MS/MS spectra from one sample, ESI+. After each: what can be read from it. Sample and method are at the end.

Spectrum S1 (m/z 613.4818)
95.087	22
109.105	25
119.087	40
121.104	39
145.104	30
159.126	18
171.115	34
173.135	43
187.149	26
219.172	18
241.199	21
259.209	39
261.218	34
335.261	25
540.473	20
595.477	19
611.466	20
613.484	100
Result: Tentative composition C39H65O5+. A better scan would help confirm this. Some main peaks are unassigned, so the spectrum may be mixed. RT 501 s.

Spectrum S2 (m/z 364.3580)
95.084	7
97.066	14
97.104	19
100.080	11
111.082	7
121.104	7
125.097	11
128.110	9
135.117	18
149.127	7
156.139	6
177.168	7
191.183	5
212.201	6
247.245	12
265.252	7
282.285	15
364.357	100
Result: Small ions: 135.117 C10H15+, 125.097 C8H13O+, 97.066 C6H9O+. RT 505 s.

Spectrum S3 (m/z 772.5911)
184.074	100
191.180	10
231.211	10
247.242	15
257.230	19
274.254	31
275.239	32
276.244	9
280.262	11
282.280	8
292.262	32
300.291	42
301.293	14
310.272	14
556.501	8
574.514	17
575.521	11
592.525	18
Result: Unassigned. RT 505 s.

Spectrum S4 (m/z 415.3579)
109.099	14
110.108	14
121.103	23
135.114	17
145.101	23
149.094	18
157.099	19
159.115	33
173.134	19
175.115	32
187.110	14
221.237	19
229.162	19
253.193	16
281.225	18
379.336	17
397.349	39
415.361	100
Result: Mass differences fit H2O to 397.349, 2 H2O to 379.336. Tentative composition C28H47O2+. Some main peaks are unassigned, so the spectrum may be mixed. RT 506 s.

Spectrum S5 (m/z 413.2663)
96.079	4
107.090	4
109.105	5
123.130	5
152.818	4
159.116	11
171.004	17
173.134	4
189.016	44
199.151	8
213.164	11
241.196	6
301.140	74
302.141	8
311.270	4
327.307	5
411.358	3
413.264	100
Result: Tentatively Dioctyl Phthalate, CCCCCCCCOC(=O)c1ccccc1C(=O)OCCCCCCCC or a related isomer (C24H38O4, [M+Na]+). Likely class: Benzene and substituted derivatives. RT 508 s.
Candidates for C24H38O4 [M+Na]+, with the chance of each: 0.57 Dioctyl Phthalate, CCCCCCCCOC(=O)c1ccccc1C(=O)OCCCCCCCC | 0.12 Diisooctyl phthalate, CC(C)CCCCCOC(=O)c1ccccc1C(=O)OCCCCCC(C)C | 0.07 CCCCCCC(C)OC(=O)c1ccccc1C(=O)OC(C)CCCCCC | 0.24 other

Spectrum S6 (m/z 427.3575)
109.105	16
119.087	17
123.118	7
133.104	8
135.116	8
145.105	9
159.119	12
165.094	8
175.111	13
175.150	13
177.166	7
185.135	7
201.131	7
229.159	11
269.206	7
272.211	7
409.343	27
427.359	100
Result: The ion is C29H47O2+. RT 510 s.

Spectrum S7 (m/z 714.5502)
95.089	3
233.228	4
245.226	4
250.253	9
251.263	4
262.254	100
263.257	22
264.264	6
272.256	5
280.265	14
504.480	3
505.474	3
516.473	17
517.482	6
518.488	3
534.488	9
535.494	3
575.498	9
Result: Tentatively the lipid HexCer 34:2;O3 (C40H75NO9, [M+H]+). RT 520 s.

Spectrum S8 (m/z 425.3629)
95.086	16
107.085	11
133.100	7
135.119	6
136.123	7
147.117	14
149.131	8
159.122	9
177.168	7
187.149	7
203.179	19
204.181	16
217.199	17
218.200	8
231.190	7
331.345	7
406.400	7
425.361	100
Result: Tentative composition C26H49O4+. RT 521 s.

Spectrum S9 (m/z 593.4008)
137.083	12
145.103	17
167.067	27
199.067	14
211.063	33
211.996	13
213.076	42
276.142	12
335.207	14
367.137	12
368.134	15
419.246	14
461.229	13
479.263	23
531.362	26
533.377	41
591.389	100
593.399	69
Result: The ion is C32H58NaO8+. A better scan would help confirm this. RT 526 s.

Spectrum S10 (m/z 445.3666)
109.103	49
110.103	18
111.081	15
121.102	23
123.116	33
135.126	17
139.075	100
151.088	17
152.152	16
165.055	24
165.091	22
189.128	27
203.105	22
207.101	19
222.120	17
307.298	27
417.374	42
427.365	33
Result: Mass differences fit CO to 417.374. Tentative composition C29H49O3+. RT 531 s.

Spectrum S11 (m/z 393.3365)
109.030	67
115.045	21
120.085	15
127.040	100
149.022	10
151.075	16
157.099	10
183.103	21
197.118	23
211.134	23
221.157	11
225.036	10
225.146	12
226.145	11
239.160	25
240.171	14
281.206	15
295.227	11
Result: Fragment formulas: 211.134 C12H19O3+, 127.040 C6H7O3+. Tentative composition C25H45O3+. RT 531 s.

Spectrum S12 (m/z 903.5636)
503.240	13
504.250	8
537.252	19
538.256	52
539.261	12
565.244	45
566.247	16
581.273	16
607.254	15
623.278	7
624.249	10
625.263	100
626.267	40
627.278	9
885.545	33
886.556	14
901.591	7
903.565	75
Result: Tentative composition C55H75N4O7+. A better scan would help confirm this. RT 533 s.
Candidates for C55H74N4O7 [M+H]+, with the chance of each: 0.13 C=Cc1c(C)c2cc3nc(c4c5nc(cc6[nH]c(cc1[nH]2)c(C)c6CC)C(C)=C5C(=O)OC4(O)C(=O)OC)C(CCC(=O)OCC=C(C)CCCC(C)CCCC(C)CCCC(C)C)C3C | 0.06 C=Cc1c(C)c2cc3nc(c4c5nc(cc6[nH]c(cc1[nH]2)c(C)c6CC)C(C)=C5C1(O)OOC41C(=O)OC)C(CCC(=O)OCC=C(C)CCCC(C)CCCC(C)CCCC(C)C)C3C | 0.81 other

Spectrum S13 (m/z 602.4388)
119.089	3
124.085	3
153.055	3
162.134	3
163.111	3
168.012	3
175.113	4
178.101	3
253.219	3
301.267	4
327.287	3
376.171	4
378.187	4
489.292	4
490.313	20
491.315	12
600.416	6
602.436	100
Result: Tentative composition C34H61NNaO6+. A better scan would help confirm this. RT 534 s.

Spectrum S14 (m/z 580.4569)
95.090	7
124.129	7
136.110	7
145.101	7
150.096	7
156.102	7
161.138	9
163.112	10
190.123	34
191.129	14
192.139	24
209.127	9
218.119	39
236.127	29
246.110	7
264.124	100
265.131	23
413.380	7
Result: Tentative composition C34H62NO6+. Another ion of the same compound would help confirm this. RT 535 s.

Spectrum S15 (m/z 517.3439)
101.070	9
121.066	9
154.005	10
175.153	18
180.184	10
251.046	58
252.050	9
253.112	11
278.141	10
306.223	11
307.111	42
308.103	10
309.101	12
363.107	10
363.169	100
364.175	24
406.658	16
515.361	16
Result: Ion C31H50O4P+, likely [M+H]+ of C31H49O4P; structure open. Likely class: Organic phosphoric acids and derivatives. A better scan would help confirm this. RT 536 s.
Candidates for C31H49O4P [M+H]+, with the chance of each: 0.13 CC(C)OP(=O)(Oc1ccc(C(C)(C)C)cc1C(C)(C)C)Oc1ccc(C(C)(C)C)cc1C(C)(C)C (in silico) | 0.06 CCCOP(=O)(Oc1ccc(C(C)(C)C)cc1C(C)(C)C)Oc1ccc(C(C)(C)C)cc1C(C)(C)C (in silico) | 0.81 other

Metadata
Source: Trachymyrmex septentrionalis fungus garden (with Leucoagaricus fungus)
Acquired on: maXis
Sample metadata: latitude and longitude as deposited: 35.86 N, 78.76 W; method: UPLC C18 reversed phase, maXis Q-TOF, ESI positive; setting: North Carolina (colony collection site); material: fungus garden; health: healthy; extract: dichloromethane-methanol 2:1
Title: Fungus-growing T. septentrionalis Gardens Extracts LC-MS/MS
Tags: Trachymyrmex septentrionalis
Accession: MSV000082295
